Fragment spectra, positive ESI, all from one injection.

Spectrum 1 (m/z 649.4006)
strong (>30%): 89.060 [C4H9O2+] 103.076 [C5H11O2+] 133.086
medium (5-30%): 87.044 [C4H7O2+] 90.064 104.080 117.091 [C6H13O2+] 131.072 [C6H11O3+] 147.101 [C7H15O3+] 155.072 177.112 [C8H17O4+]
weak (<5%): 107.072 217.111 447.355
Annotation: [M+H]+ of C29H60O15; a weak lead is COCCOCCOCCOCCOCCOCCOCCOCCOCCOCCOCCOCCOCCOCCO or something close to it. RT 3.0 min.
Candidates for C29H60O15 [M+H]+, with the chance of each: COCCOCCOCCOCCOCCOCCOCCOCCOCCOCCOCCOCCOCCOCCO 40%; none of these 60%

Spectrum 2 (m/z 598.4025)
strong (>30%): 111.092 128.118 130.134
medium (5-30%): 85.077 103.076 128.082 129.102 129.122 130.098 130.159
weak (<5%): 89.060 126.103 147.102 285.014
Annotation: Fragments with one fitting formula: 130.159 C8H20N+, 130.134 C6H16N3+, 111.092 C6H11N2+, 85.077 C4H9N2+. RT 6.4 min.

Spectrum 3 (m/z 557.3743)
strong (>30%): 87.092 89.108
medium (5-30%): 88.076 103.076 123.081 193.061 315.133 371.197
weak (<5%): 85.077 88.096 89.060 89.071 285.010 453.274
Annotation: Fragments with one fitting formula: 89.108 C4H13N2+, 88.076 C4H10NO+, 87.092 C4H11N2+. RT 6.4 min.

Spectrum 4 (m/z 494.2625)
strong (>30%): 155.070 433.207 [C20H33O10+ (loss of C2H7NO)]
medium (5-30%): 111.046 [C6H7O2+] 173.083 [C8H13O4+] 217.110 434.211
weak (<5%): 105.845 110.098 156.075 218.111 336.806 338.007 467.839
Annotation: Ion C22H40NO11+, likely [M+NH4]+ of C22H36O11; structure open. Class: Carboxylic acids and derivatives. RT 11.0 min.
Candidates for C22H36O11 [M+NH4]+, with the chance of each: O=C1CCCCC(=O)OCCOCCOC(=O)CCCCC(=O)OCCOCCOCCO1 (in silico) 9%; O=C1CCCCC(=O)OCCOC(=O)CCCCC(=O)OCCOCCOCCOCCO1 (in silico) 3%; none of these 88%

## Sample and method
Organism or sample type: Homo sapiens
Instrument: Q Exactive
Preparation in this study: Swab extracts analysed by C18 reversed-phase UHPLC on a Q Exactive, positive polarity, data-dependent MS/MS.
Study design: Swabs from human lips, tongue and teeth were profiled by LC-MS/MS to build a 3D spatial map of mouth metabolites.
Method: C18 RP-UHPLC, Q Exactive, positive mode
Material: mouth swab
Title: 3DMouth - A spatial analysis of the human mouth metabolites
